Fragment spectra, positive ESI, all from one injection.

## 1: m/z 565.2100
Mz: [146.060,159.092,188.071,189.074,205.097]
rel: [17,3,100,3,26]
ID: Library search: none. No formula scored well. Retention 64 s.

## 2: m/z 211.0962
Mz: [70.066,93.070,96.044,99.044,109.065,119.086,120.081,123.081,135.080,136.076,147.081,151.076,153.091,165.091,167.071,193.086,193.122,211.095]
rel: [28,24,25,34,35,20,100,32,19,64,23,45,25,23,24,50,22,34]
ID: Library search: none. No formula scored well. Precursor loses H2O to 193.086, CH2O2 to 165.091, C2H4O2 to 151.076, CH2O2 + H2O to 147.081. Low-mass fragments fit 120.081 C8H10N+, 119.086 C9H11+, 93.070 C7H9+, 70.066 C4H8N+. Commonly read as 120.081 (phenylalanine immonium), 70.066 (proline immonium), though other structures fit. Retention 91 s.

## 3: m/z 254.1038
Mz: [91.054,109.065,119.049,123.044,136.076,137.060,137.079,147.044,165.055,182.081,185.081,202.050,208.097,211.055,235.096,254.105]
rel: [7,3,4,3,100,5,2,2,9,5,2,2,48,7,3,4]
assignment: ["C7H7+ benzyl/tropylium",null,null,null,"C8H10NO+ tyrosine immonium","C8H9O2+",null,null,"C9H9O3+","C9H12NO3+",null,null,"C11H14NO3+",null,null,"C12H16NO5+ (precursor)"]
ID: Likely N-Lactoyl-tyrosine (N-Lac-Tyr), CC(O)C(=O)NC(Cc1ccc(O)cc1)C(=O)O (C12H15NO5, [M+H]+). Likely class: Carboxylic acids and derivatives. Confidence 0.87. Retention 97 s.
Ranked candidates for C12H15NO5 [M+H]+: 0.87 N-Lactoyl-tyrosine (N-Lac-Tyr), CC(O)C(=O)NC(Cc1ccc(O)cc1)C(=O)O | 0.13 other

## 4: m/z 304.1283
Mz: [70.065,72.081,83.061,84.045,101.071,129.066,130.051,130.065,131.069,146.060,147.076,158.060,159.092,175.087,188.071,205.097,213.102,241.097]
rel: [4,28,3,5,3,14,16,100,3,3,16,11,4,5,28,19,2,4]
assignment: ["C4H8N+","C4H10N+",null,"C4H6NO+",null,"C5H9N2O2+","C5H8NO3+","C9H8N+",null,null,"C5H11N2O3+","C10H8NO+","C10H11N2+","C10H11N2O+","C11H10NO2+","C11H13N2O2+",null,null]
ID: Tentatively indol-3-ylacetylglutamine, NC(=O)CCC(NC(=O)Cc1c[nH]c2ccccc12)C(=O)O (C15H17N3O4, [M+H]+). Likely class: Carboxylic acids and derivatives. Confidence 0.69. Retention 117 s.
Ranked candidates for C15H17N3O4 [M+H]+: 0.69 indol-3-ylacetylglutamine, NC(=O)CCC(NC(=O)Cc1c[nH]c2ccccc12)C(=O)O | 0.31 other

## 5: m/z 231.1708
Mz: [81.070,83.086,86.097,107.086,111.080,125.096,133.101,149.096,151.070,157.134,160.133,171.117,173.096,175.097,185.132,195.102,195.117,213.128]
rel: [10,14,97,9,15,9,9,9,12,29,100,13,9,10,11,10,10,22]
assignment: ["C6H9+","C6H11+","C5H12N+","C8H11+","C7H11O+",null,null,"C10H13O+",null,"C8H17N2O+","C8H18NO2+",null,null,null,null,null,null,null]
ID: Likely formula C11H22N2O3 ([M+H]+, ion C11H23N2O3+). Likely class: Carboxylic acids and derivatives. Confidence 0.79. Retention 139 s.
Ranked candidates for C11H22N2O3 [M+H]+: 0.14 ethyl 2-[[(2S)-2-aminopropanoyl]amino]-3-methylpentanoate, CCOC(=O)C(NC(=O)C(C)N)C(C)CC | 0.86 other

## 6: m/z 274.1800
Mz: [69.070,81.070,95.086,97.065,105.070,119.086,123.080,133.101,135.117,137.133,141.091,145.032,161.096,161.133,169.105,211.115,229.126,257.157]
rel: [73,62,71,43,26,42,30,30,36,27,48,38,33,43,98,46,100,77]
assignment: ["C5H9+","C6H9+","C7H11+","C6H9O+","C8H9+","C9H11+",null,null,"C10H15+","C10H17+","C8H13O2+",null,"C11H13O+","C12H17+",null,null,null,null]
ID: Composition C17H24NO2+; not identified further. This scan alone may not settle the call. Confidence 0.94. Retention 235 s.

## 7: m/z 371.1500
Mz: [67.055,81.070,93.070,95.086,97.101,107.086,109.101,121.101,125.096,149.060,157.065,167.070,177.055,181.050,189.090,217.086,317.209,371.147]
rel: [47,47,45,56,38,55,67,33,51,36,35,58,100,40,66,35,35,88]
assignment: ["C5H7+","C6H9+","C7H9+","C7H11+","C7H13+","C8H11+","C8H13+",null,null,"C9H9O2+","C11H9O+","C9H11O3+","C10H9O3+","C9H9O4+","C12H13O2+","C13H13O3+",null,"C21H23O6+ (precursor)"]
ID: Ion formula probably C21H23O6+. Confidence 0.77. Retention 259 s.

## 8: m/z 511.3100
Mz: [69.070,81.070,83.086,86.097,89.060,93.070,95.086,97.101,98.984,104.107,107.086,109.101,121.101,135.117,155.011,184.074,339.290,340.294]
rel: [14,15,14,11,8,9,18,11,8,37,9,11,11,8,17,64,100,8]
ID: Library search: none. No formula scored well. Low-mass fragments fit 135.117 C10H15+, 109.101 C8H13+, 107.086 C8H11+, 104.107 C5H14NO+, 97.101 C7H13+, 95.086 C7H11+, 93.070 C7H9+, 89.060 C4H9O2+, 86.097 C5H12N+, 83.086 C6H11+, 81.070 C6H9+, 69.070 C5H9+. Commonly read as 104.107 (choline), though other structures fit. Retention 313 s.

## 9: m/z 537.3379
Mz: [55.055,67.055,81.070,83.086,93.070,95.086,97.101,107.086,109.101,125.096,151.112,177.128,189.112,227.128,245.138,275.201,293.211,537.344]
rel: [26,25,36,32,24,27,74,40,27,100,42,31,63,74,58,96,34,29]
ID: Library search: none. Tentative formulas, best first: C25H49N2O10+ (100% of fragment height). Low-mass fragments fit 151.112 C10H15O+, 109.101 C8H13+, 107.086 C8H11+, 97.101 C7H13+, 95.086 C7H11+, 93.070 C7H9+, 83.086 C6H11+, 81.070 C6H9+, 67.055 C5H7+, 55.055 C4H7+. Retention 314 s.

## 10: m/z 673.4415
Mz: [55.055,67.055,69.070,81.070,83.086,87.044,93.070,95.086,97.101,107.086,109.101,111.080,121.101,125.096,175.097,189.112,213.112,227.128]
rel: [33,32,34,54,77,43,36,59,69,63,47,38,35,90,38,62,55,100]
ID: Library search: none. Tentative formulas, best first: C36H66O9P+ (100% of fragment height); C38H61N2O8+ (100% of fragment height). Low-mass fragments fit 109.101 C8H13+, 107.086 C8H11+, 97.101 C7H13+, 95.086 C7H11+, 93.070 C7H9+, 87.044 C4H7O2+, 83.086 C6H11+, 81.070 C6H9+, 69.070 C5H9+, 67.055 C5H7+, 55.055 C4H7+. Retention 326 s.

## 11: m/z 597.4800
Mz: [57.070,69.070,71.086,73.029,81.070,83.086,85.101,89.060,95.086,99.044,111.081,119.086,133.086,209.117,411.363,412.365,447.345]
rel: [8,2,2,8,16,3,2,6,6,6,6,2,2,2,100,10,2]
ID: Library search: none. No formula scored well. Low-mass fragments fit 99.044 C5H7O2+, 95.086 C7H11+, 89.060 C4H9O2+, 81.070 C6H9+, 73.029 C3H5O2+, 57.070 C4H9+. Retention 433 s.

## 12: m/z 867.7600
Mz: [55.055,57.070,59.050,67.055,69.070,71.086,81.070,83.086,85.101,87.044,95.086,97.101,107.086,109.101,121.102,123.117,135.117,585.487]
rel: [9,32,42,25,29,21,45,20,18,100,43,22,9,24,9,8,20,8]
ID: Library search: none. No formula scored well. Low-mass fragments fit 135.117 C10H15+, 123.117 C9H15+, 109.101 C8H13+, 107.086 C8H11+, 97.101 C7H13+, 95.086 C7H11+, 87.044 C4H7O2+, 85.101 C6H13+, 83.086 C6H11+, 81.070 C6H9+, 71.086 C5H11+, 69.070 C5H9+, 67.055 C5H7+, 59.050 C3H7O+, 57.070 C4H9+, 55.055 C4H7+. Retention 448 s.

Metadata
Source: Homo sapiens
Mass spectrometer: Q Exactive
Study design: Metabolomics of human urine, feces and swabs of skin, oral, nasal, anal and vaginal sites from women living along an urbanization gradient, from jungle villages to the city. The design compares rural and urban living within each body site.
Extract: ethanol-water (9:1)
Clinical group: healthy
Method: C18 positive ESI, Q Exactive
Material: vagina
Project: Amerindians UrbanizationGradient
Tags: feces, urine, skin, urban
MassIVE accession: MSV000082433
